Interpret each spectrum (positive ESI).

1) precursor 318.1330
51.9884,"0.052";53.0384,"0.042" "C4H5+";54.9596,"0.060";90.9767,"0.157";92.8957,"0.054";97.0649,"0.149" "C6H9O+";99.0441,"0.063" "C5H7O2+";103.9500,"0.053";123.0806,"0.067" "C8H11O+";192.1782,"0.070";233.1333,"0.092";272.0917,"1.000" "C15H14NO4+ loss of C2H6O";273.0951,"0.097";278.1907,"0.246";285.0956,"0.066";290.1023,"0.373" "C15H16NO5+ loss of C2H4"
Interpretation: C17H20NO5+; most likely C17H19NO5 as [M+H]+. No structure assigned. Estimated probability 0.89. It comes off at 227 s.

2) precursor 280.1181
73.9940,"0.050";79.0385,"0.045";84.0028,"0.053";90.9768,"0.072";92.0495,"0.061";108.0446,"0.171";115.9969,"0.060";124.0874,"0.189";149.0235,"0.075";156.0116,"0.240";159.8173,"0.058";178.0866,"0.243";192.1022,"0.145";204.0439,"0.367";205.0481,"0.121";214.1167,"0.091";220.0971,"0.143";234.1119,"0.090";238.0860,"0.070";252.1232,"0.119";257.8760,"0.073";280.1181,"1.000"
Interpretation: Ion formula probably C14H18NO5+. This scan alone may not settle the call. It comes off at 136 s.

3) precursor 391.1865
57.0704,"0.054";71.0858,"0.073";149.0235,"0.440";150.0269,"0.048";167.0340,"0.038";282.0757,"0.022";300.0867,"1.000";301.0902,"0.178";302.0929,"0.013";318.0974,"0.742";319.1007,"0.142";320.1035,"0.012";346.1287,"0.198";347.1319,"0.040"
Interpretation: Neutral losses: C2H7N to 346.1287. Formula candidates: C20H27N2O6+ 0.17. It comes off at 198 s.

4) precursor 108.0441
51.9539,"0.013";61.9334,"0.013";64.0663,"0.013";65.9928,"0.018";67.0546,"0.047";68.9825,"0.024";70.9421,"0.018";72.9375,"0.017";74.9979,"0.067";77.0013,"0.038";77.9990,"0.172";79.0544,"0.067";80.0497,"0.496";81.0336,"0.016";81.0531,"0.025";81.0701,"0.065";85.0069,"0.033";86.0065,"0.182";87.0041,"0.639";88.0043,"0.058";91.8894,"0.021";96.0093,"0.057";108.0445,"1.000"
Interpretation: Ion formula probably C6H6NO+. Possibly formed in the source. It comes off at 148 s.

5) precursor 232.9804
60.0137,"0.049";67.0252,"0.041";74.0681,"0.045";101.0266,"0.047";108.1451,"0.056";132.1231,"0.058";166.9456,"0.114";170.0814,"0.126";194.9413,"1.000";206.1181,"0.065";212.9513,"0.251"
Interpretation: Likely inorganic or metal-containing ion. Estimated probability 0.80. It comes off at 24 s.

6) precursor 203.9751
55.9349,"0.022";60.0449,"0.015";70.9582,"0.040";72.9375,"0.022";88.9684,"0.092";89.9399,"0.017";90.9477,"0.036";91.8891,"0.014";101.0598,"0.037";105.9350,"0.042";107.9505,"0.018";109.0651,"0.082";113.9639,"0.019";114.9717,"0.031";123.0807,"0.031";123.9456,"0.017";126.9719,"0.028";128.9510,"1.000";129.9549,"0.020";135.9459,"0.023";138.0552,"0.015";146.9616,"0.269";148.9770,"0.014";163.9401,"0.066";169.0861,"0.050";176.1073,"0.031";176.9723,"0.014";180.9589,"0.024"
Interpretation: Likely inorganic or metal-containing ion. Estimated probability 0.80. It comes off at 21 s.

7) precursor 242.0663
73.8857,"0.035";75.9597,"0.037";122.0241,"0.077" "C6H4NO2+";140.0346,"0.197" "C6H6NO3+";162.1674,"0.038";166.1489,"0.036";200.8649,"0.040";212.0709,"0.055";242.0661,"1.000" "C10H12NO6+ (precursor)"
Interpretation: Ion formula probably C10H12NO6+. Estimated probability 0.67. It comes off at 55 s.

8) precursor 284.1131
86.0599,"0.028" "C4H8NO+";91.8888,"0.029";98.0602,"0.039" "C5H8NO+";122.8981,"0.021";194.1181,"0.065" "C11H16NO2+ loss of C2H2O4";222.1125,"0.041" "C12H16NO3+ loss of CH2O3";227.7729,"0.027";240.1231,"0.048" "C12H18NO4+ loss of CO2";258.2126,"0.021";266.1024,"0.053" "C13H16NO5+ loss of H2O";268.1183,"0.106";281.0449,"0.023";284.1130,"1.000" "C13H18NO6+ (precursor)"
Interpretation: Ion formula C13H18NO6+; adduct and structure open. Estimated probability 0.96. It comes off at 20 s.

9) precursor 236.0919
74.0479,"0.014";94.0654,"0.017" "C6H8N+";137.0966,"0.015" "C9H13O+ loss of C3HNO3";146.0600,"0.018" "C9H8NO+ loss of C3H6O3";192.0659,"0.019" "C10H10NO3+ loss of C2H4O";213.9234,"0.017";236.0919,"1.000" "C12H14NO4+ (precursor)"
Interpretation: Ion formula probably C12H14NO4+. Estimated probability 0.52. It comes off at 20 s.

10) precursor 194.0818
89.0598,"0.008" "C4H9O2+";113.9639,"0.006";134.0240,"0.030" "C7H4NO2+ loss of C3H8O";141.9706,"0.006";144.9978,"0.007";148.0760,"0.015" "C9H10NO+ loss of CH2O2";149.0838,"0.011" "C9H11NO+•";149.9615,"0.006";170.9732,"0.008";172.9927,"0.009";176.0709,"0.104" "C10H10NO2+ loss of H2O";177.0744,"0.014";194.0817,"1.000" "C10H12NO3+ (precursor)"
Interpretation: C10H12NO3+; most likely C10H11NO3 as [M+H]+. No structure assigned. Estimated probability 0.72. It comes off at 16 s.

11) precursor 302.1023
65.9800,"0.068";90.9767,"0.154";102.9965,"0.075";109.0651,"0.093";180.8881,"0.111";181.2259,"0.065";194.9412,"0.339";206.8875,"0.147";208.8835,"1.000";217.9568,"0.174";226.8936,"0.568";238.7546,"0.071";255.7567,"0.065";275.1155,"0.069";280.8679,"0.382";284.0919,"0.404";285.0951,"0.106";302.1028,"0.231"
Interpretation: Ion formula C16H16NO5+; adduct and structure open. This scan alone may not settle the call. Some main peaks are unassigned, so the spectrum may be mixed. It comes off at 201 s.

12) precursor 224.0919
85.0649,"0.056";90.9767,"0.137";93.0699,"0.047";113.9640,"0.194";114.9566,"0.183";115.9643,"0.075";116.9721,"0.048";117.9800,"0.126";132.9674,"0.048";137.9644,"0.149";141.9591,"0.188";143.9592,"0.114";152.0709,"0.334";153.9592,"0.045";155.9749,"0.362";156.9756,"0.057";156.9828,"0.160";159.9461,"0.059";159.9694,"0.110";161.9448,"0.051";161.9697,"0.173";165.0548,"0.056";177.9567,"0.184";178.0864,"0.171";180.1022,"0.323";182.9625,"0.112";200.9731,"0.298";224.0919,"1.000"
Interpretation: Ion formula probably C11H14NO4+. Some main peaks are unassigned, so the spectrum may be mixed. It comes off at 143 s.

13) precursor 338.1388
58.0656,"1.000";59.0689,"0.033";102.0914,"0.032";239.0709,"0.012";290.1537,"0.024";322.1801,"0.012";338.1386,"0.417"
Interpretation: Formula candidates: C20H20NO4+ 0.90. It comes off at 181 s.

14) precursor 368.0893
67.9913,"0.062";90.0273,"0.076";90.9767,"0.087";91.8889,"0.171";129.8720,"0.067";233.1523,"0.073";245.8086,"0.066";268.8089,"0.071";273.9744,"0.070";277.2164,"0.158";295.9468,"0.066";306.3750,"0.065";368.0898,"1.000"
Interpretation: Ion formula probably C18H19KNO5+. Another ion of the same compound would help confirm this. It comes off at 230 s.

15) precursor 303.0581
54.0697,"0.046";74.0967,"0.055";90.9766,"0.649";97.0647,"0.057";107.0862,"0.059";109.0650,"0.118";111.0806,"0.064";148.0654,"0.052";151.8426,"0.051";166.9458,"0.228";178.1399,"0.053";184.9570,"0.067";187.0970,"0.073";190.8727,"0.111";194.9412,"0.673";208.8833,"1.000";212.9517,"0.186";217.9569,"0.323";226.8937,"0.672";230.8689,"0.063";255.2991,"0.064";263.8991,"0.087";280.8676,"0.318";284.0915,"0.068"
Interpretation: Likely inorganic or metal-containing ion. Estimated probability 0.80. It comes off at 223 s.

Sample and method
Acquired on: Q Exactive
Study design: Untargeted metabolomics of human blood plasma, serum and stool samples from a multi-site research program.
Run type: standard
Project: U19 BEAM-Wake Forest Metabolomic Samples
Tags: Serum, Plasma, Fecal
MassIVE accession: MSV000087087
